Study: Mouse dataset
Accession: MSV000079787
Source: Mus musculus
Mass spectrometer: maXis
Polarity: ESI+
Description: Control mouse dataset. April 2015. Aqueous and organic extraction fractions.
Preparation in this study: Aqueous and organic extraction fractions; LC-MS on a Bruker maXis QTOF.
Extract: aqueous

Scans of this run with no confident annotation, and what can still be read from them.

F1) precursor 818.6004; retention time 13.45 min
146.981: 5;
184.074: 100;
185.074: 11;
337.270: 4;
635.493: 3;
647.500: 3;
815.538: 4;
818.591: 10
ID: Tentatively the lipid PC O-40:7 (C48H84NO7P, [M+H]+). Confidence 0.66.
Peaks:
  184.074 C5H15NO4P+

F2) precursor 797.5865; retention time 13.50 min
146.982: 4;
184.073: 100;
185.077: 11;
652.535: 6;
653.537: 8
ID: Best ion formula, uncertain: C45H83NO8P+.

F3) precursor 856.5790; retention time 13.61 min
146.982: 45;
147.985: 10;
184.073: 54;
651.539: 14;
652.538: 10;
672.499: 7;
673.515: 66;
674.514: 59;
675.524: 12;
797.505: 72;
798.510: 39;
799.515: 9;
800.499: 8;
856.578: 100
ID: Tentatively the lipid PC 40:6 (C48H84NO8P, [M+Na]+). Confidence 0.54.
Peaks:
  856.578 C48H84NNaO8P+ (precursor)
  798.510 C44H74NNaO8P+
  797.505 C45H75NaO8P+
  146.982 C2H5NaO4P+

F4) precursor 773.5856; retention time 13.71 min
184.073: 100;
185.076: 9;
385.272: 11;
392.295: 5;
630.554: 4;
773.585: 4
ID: Best ion formula, uncertain: C43H83NO8P+.

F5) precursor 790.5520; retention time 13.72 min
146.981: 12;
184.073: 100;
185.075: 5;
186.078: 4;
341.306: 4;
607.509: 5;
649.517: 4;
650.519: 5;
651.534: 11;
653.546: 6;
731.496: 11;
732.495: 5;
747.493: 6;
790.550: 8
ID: Tentatively the lipid PC 34:2;O2 (C42H80NO10P, [M+H]+). A better scan would help confirm this. Confidence 0.68.
Peaks:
  790.550 C42H81NO10P+ (precursor)
  653.546 C36H78O7P+
  651.534 C36H76O7P+
  649.517 C36H74O7P+
  341.306 C21H41O3+
  184.073 C5H15NO4P+

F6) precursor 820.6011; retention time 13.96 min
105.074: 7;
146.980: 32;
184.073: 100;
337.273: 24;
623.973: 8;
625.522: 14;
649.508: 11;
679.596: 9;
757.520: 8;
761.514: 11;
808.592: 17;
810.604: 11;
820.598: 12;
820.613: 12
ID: Probably PC 36:1;O2, C44H86NO10P, as [M+H]+. Confidence 0.76.
Peaks:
  820.613 C44H87NO10P+ (precursor)
  820.598 C44H87NO10P+ (precursor)
  679.596 C39H84O6P+
  337.273 C21H37O3+
  184.073 C5H15NO4P+

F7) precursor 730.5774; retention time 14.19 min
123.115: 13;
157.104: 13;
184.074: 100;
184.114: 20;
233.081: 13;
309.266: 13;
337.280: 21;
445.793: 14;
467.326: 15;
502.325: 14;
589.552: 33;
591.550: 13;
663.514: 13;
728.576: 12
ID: Best ion formula, uncertain: C41H81NO7P+. A better scan would help confirm this.

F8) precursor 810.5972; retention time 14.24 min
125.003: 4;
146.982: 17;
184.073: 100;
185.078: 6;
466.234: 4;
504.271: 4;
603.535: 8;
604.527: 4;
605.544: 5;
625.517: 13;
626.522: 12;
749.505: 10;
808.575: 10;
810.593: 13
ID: Ion C46H85NO8P+, likely [M+H]+ of C46H84NO8P; structure open. A better scan would help confirm this. Confidence 0.88.
Peaks:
  810.593 C46H85NO8P+ (precursor)
  626.522 C37H73NO4P+
  603.535 C39H71O4+
  184.073 C5H15NO4P+
